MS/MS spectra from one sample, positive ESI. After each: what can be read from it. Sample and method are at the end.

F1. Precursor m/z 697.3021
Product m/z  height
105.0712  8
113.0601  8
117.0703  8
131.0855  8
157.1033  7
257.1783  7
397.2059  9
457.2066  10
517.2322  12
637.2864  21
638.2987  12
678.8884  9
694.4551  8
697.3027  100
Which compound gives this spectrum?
Tentative composition C32H50NaO15+. This scan alone may not settle the call. Elutes at 5.2 min.

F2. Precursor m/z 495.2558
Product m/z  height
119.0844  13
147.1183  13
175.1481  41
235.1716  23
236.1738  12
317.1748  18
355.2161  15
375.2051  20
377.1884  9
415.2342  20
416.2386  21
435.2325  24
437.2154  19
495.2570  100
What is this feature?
Tentative composition C24H40NaO9+. This scan alone may not settle the call. Elutes at 5.3 min.

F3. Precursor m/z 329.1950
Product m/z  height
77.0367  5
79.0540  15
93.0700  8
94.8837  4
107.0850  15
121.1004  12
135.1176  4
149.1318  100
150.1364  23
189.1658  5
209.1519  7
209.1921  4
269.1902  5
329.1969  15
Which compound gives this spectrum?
Ion C17H29O6+, likely [M+H]+ of C17H28O6; structure open. This scan alone may not settle the call. Confidence 0.88. Elutes at 5.2 min.
Peak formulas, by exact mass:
- 329.1969: C17H29O6+ precursor
- 149.1318: C11H17+
- 121.1004: C9H13+
- 107.0850: C8H11+
- 93.0700: C7H9+
- 79.0540: C6H7+

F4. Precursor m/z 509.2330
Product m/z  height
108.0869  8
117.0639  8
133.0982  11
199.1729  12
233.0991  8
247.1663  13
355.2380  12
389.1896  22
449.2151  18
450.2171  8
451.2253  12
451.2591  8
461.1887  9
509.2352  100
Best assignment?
Tentative composition C24H38NaO10+. This scan alone may not settle the call. Elutes at 5.3 min.

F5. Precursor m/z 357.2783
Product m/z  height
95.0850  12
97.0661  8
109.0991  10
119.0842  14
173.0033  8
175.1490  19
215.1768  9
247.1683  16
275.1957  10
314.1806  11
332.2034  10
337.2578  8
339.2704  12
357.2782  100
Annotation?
Tentative composition C24H37O2+. Elutes at 5.4 min.

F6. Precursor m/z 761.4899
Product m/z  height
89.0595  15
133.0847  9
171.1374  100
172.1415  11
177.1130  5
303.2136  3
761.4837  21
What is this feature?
Tentative composition C36H73O16+. This scan alone may not settle the call. Confidence 0.89. Elutes at 5.0 min.
Peak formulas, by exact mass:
- 761.4837: C36H73O16+ precursor
- 171.1374: C10H19O2+
- 89.0595: C4H9O2+
Structure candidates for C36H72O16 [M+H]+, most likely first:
- 0.11 CCCCC(CC)C(=O)OCCOCCOCCOCCOCCOCCOCCOCCOCCOCCOCCOCCOCCOCCO
- 0.08 CCCCCCCC(=O)OCCOCCOCCOCCOCCOCCOCCOCCOCCOCCOCCOCCOCCOCCO
- 0.81 other

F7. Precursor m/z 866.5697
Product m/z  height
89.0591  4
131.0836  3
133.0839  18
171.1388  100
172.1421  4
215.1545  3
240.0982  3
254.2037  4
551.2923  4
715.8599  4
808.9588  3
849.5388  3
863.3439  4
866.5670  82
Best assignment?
Tentative composition C40H84NO18+. This scan alone may not settle the call. Elutes at 5.0 min.

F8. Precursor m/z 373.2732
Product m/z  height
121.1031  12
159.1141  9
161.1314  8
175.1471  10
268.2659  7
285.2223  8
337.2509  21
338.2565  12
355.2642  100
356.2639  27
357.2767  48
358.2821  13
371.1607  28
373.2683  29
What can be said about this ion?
Ion formula C24H37O3+; adduct and structure open. Elutes at 5.4 min.

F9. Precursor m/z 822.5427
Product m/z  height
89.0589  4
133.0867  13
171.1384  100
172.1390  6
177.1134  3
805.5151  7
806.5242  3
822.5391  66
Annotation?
[M+NH4]+ of C38H76O17, probably CCCCCCCC(=O)OCCOCCOCCOCCOCCOCCOCCOCCOCCOCCOCCOCCOCCOCCOCCO. Likely class: Fatty Acyls. Confidence 0.71. Elutes at 5.0 min.
Peak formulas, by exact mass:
- 822.5391: C38H80NO17+ precursor
- 805.5151: C38H77O17+ (NH3 lost)
- 171.1384: C10H19O2+
- 89.0589: C4H9O2+
Structure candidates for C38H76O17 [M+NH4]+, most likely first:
- 0.71 CCCCCCCC(=O)OCCOCCOCCOCCOCCOCCOCCOCCOCCOCCOCCOCCOCCOCCOCCO
- 0.04 CCCCC(CC)C(=O)OCCOCCOCCOCCOCCOCCOCCOCCOCCOCCOCCOCCOCCOCCOCCO
- 0.25 other

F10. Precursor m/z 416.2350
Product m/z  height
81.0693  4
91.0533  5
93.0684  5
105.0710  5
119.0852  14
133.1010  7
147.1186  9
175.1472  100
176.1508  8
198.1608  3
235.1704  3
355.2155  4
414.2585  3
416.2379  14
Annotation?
Tentatively Cc1cc(C(C)(C)C)cc(C)c1CN1CCN(c2ccc(S(N)(=O)=O)cc2)CC1 (C23H33N3O2S, [M+H]+). Confidence 0.51. Elutes at 5.4 min.
Peak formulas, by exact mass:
- 416.2379: C23H34N3O2S+ precursor
- 175.1472: C13H19+
- 119.0852: C9H11+
- 91.0533: C7H7+
Structure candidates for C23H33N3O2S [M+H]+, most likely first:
- 0.51 Cc1cc(C(C)(C)C)cc(C)c1CN1CCN(c2ccc(S(N)(=O)=O)cc2)CC1
- 0.49 other

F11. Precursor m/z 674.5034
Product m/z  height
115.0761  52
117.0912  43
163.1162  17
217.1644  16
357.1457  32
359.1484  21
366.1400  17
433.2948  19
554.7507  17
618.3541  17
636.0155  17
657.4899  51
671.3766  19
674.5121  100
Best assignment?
Low-mass fragments fit 117.0912 C6H13O2+, 115.0761 C6H11O2+. Elutes at 5.3 min.

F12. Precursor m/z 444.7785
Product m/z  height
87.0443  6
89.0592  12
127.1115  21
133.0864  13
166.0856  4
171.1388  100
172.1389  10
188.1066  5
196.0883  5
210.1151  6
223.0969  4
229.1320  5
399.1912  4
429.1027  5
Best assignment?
Low-mass fragments fit 89.0592 C4H9O2+, 87.0443 C4H7O2+. Elutes at 5.0 min.

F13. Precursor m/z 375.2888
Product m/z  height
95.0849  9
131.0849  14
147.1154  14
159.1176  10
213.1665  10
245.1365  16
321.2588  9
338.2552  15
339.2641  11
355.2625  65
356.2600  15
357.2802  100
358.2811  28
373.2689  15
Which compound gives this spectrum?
Ion formula C24H39O3+; adduct and structure open. Elutes at 5.4 min.

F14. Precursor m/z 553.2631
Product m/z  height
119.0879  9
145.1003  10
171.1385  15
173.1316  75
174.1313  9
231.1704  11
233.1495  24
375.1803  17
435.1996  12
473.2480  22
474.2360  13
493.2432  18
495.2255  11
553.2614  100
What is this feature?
Tentative composition C26H42NaO11+. Confidence 0.57. Elutes at 5.1 min.
Peak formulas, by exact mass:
- 553.2614: C26H42NaO11+ precursor
- 493.2432: C26H37O9+ (H5NaO2 lost)
- 473.2480: C25H38NaO7+ (CH4O4 lost)
- 233.1495: C13H22NaO2+
- 231.1704: C14H24NaO+
- 173.1316: C13H17+
- 171.1385: C10H19O2+
- 145.1003: C11H13+

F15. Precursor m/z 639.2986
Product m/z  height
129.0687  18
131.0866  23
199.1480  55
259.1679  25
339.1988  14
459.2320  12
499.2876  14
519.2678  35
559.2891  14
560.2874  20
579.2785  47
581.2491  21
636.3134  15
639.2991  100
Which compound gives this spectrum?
Tentative composition C30H48NaO13+. This scan alone may not settle the call. Confidence 0.69. Elutes at 5.3 min.
Peak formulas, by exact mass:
- 639.2991: C30H48NaO13+ precursor
- 559.2891: C29H44NaO9+ (CH4O4 lost)
- 459.2320: C24H36NaO7+
- 339.1988: C15H31O8+
- 199.1480: C15H19+
- 129.0687: C10H9+

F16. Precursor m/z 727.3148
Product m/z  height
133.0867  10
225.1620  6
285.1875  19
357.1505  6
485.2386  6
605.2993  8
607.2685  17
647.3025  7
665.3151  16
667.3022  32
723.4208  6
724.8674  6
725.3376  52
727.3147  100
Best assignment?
Tentative composition C33H52NaO16+. This scan alone may not settle the call. Elutes at 5.4 min.

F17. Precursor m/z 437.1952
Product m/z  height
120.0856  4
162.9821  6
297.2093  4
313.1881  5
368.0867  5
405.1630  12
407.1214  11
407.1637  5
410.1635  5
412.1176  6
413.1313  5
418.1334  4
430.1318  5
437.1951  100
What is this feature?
Tentative composition C24H30NaO6+. This scan alone may not settle the call. Elutes at 5.1 min.

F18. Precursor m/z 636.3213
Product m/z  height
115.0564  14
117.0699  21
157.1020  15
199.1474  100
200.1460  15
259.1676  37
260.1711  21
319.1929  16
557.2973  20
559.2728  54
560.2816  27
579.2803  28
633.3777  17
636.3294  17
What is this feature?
Tentative composition C29H50NO14+. This ion alone may not settle the call. Confidence 0.61. Elutes at 5.2 min.
Peak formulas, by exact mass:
- 560.2816: C27H44O12+•
- 559.2728: C27H43O12+ (C2H7NO2 lost)
- 557.2973: C28H45O11+ (CH5NO3 lost)
- 319.1929: C22H25NO+•
- 259.1676: C17H23O2+
- 199.1474: C15H19+
- 117.0699: C9H9+

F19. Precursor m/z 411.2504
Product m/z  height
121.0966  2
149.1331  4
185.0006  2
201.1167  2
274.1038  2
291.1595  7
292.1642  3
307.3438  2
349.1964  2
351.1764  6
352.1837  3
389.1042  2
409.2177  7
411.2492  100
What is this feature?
Tentative composition C24H36NaO4+. This scan alone may not settle the call. Elutes at 5.1 min.

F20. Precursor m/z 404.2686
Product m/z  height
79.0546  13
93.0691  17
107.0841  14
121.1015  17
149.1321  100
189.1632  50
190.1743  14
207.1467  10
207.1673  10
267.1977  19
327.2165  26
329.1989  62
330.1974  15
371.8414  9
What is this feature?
Tentative composition C26H34N3O+. Confidence 0.57. Elutes at 5.2 min.
Peak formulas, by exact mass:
- 329.1989: C23H25N2+ (C3H9NO lost)
- 267.1977: C19H25N+•
- 189.1632: C14H21+
- 149.1321: C11H17+
- 121.1015: C9H13+
- 93.0691: C7H9+
- 79.0546: C6H7+
Structure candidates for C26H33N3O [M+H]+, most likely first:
- 0.13 2-(1-adamantylmethyl)-5-pentylpyrazolo[4,3-c]quinolin-3-one, CCCCCn1cc2c(=O)n(CC34CC5CC(CC(C5)C3)C4)nc-2c2ccccc21
- 0.87 other

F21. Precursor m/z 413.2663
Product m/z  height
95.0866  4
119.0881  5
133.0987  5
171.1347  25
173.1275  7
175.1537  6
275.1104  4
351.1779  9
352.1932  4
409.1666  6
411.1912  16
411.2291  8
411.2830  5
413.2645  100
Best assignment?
Tentative composition C24H38NaO4+. This scan alone may not settle the call. Elutes at 5.1 min.

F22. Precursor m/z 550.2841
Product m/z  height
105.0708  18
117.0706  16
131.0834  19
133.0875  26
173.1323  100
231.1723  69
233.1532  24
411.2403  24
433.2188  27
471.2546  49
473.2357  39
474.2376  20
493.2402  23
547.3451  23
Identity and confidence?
Tentative composition C25H44NO12+. This scan alone may not settle the call. Elutes at 5.1 min.

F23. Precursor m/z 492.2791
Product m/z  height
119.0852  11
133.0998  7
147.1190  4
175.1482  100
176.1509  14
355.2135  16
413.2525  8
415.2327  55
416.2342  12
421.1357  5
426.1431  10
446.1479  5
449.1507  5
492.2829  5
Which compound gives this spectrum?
Ion C23H42NO10+, likely [M+NH4]+ of C23H38O10; structure open. Likely class: Carboxylic acids and derivatives. Confidence 0.84. Elutes at 5.4 min.
Peak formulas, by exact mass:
- 492.2829: C23H42NO10+ precursor
- 415.2327: C21H35O8+ (C2H7NO2 lost)
- 413.2525: C22H37O7+ (CH5NO3 lost)
- 355.2135: C22H29NO3+•
- 175.1482: C13H19+
- 119.0852: C9H11+
Structure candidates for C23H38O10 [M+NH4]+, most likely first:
- 0.09 (4,6,7,9-tetraacetyloxy-5-propyldecan-2-yl) acetate, CCCC(C(CC(C)OC(C)=O)OC(C)=O)C(OC(C)=O)C(CC(C)OC(C)=O)OC(C)=O
- 0.05 CCCC(CC(CC(CC(CC(C)OC(C)=O)OC(C)=O)OC(C)=O)OC(C)=O)OC(C)=O (in silico)
- 0.86 other

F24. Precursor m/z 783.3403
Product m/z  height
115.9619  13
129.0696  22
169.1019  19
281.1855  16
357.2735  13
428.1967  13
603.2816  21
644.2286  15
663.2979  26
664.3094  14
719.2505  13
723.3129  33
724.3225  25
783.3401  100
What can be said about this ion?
Tentative composition C36H56NaO17+. Confidence 0.80. Elutes at 5.3 min.
Peak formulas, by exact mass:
- 783.3401: C36H56NaO17+ precursor
- 724.3225: C34H53NaO15+•
- 357.2735: C22H38NaO2+
- 281.1855: C18H26NaO+
- 169.1019: C13H13+
- 129.0696: C10H9+

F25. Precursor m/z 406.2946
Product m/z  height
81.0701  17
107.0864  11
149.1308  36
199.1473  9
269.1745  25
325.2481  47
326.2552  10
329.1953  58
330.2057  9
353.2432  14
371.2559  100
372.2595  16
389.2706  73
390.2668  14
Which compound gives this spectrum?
Ion formula C24H40NO4+; adduct and structure open. This scan alone may not settle the call. Elutes at 5.1 min.

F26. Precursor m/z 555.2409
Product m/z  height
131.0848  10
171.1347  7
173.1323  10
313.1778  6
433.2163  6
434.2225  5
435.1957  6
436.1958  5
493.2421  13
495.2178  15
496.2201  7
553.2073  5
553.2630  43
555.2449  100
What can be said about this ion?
Losses from the precursor: C2H4O2 to 495.2178. Low-mass fragments fit 173.1323 C13H17+, 131.0848 C10H11+. Elutes at 5.1 min.

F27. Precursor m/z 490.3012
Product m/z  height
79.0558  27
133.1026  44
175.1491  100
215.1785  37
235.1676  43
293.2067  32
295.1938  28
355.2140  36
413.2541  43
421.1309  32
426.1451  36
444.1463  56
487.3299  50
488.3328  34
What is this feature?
Tentative composition C24H44NO9+. This scan alone may not settle the call. Elutes at 5.3 min.

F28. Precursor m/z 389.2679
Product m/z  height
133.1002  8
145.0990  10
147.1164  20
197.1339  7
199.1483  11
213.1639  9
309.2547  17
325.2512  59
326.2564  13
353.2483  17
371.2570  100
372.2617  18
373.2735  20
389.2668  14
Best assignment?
Tentatively 3,12-Diketocholanic acid, CC(CCC(=O)O)C1CCC2C3CCC4CC(=O)CCC4(C)C3CC(=O)C12C or a related isomer (C24H36O4, [M+H]+). Likely class: Steroids and steroid derivatives. Confidence 0.51. Elutes at 5.1 min.
Peak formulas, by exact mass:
- 389.2668: C24H37O4+ precursor
- 371.2570: C24H35O3+ (H2O lost)
- 353.2483: C24H33O2+ (2 H2O lost)
- 325.2512: C23H33O+ (CH2O2 + H2O lost)
- 213.1639: C16H21+
- 199.1483: C15H19+
- 147.1164: C11H15+
Structure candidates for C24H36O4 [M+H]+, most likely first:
- 0.32 3,12-Diketocholanic acid, CC(CCC(=O)O)C1CCC2C3CCC4CC(=O)CCC4(C)C3CC(=O)C12C
- 0.05 7,12-Dioxo-5beta-cholan-24-oic acid, CC(CCC(=O)O)C1CCC2C3C(=O)CC4CCCCC4(C)C3CC(=O)C12C
- 0.63 other

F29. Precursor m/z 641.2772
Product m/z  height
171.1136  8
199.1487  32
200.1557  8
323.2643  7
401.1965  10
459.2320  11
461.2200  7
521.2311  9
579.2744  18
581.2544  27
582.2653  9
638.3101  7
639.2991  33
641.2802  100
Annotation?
Tentative composition C29H46NaO14+. This scan alone may not settle the call. Confidence 0.76. Elutes at 5.2 min.
Peak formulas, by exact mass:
- 641.2802: C29H46NaO14+ precursor
- 581.2544: C27H42NaO12+ (C2H4O2 lost)
- 579.2744: C28H44NaO11+ (CH2O3 lost)
- 461.2200: C18H37O13+
- 459.2320: C24H36NaO7+
- 200.1557: C15H20+•
- 199.1487: C15H19+

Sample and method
Species: Homo sapiens
Mass spectrometer: maXis impact HD
Preparation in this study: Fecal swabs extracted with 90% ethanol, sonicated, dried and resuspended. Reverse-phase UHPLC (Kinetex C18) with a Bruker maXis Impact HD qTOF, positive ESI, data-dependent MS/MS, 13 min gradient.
Extract: 90% ethanol-water
Method: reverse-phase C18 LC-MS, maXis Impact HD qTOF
Material: stool (fecal swab)
Study: American Gut Phase 1 - Metabolomics
Tags: human, stool, fecal, metabolome
